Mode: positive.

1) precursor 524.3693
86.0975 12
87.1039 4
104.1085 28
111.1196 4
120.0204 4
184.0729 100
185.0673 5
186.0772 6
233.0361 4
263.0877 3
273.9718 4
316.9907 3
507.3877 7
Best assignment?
Ion formula probably C26H55NO7P+. Likely class: Glycerophospholipids. This ion alone may not settle the call. It comes off at 7.4 min.
Peak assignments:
  86.0975 C5H12N+

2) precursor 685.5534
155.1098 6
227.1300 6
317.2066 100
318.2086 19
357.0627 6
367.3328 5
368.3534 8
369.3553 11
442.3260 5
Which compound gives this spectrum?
Ion formula probably C45H74NaO3+. This ion alone may not settle the call. It comes off at 10.0 min.
Peak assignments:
  317.2066 C18H30NaO3+

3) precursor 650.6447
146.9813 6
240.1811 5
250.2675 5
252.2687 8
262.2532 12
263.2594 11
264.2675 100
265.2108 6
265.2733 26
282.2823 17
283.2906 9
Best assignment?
Tentatively the lipid Cer 42:1;O2 (C42H83NO3, [M+H]+). This scan alone may not settle the call. It comes off at 11.0 min.
Peak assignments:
  264.2675 C18H34N+
  262.2532 C18H32N+
  252.2687 C17H34N+

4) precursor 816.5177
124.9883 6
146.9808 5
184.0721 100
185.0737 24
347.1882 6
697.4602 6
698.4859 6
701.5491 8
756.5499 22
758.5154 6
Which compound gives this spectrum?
Probably PC 38:9;O, C46H74NO9P, as [M+H]+. It comes off at 11.6 min.
Peak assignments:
  698.4859 C42H69NO5P+

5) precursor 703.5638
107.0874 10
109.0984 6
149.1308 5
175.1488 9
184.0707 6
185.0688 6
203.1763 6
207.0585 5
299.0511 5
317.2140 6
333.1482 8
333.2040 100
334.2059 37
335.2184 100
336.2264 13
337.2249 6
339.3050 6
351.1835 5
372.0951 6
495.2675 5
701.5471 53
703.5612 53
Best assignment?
C45H76NaO4+; most likely C45H76O4 as [M+Na]+. No structure assigned. This scan alone may not settle the call. It comes off at 12.0 min.
Peak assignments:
  703.5612 C45H76NaO4+ (precursor)
  339.3050 C25H39+
  175.1488 C13H19+

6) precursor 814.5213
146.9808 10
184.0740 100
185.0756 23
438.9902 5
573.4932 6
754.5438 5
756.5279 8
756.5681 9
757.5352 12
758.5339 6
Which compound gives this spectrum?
Ion formula probably C43H77NO11P+. Likely class: Glycerophospholipids. It comes off at 12.6 min.

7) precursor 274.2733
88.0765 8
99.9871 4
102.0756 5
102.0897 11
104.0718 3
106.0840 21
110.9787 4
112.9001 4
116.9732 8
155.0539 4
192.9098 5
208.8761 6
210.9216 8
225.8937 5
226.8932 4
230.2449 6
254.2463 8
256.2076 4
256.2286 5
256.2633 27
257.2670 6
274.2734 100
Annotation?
The ion is C16H36NO2+. It comes off at 13.4 min.

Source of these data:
Instrument: maXis
Study design: Blood samples from antibiotic-treated mice were profiled by mass spectrometry.
Sample: method: maXis qTOF; run type: blank
Title: Antibiotic Mice blood 2.11.19
MassIVE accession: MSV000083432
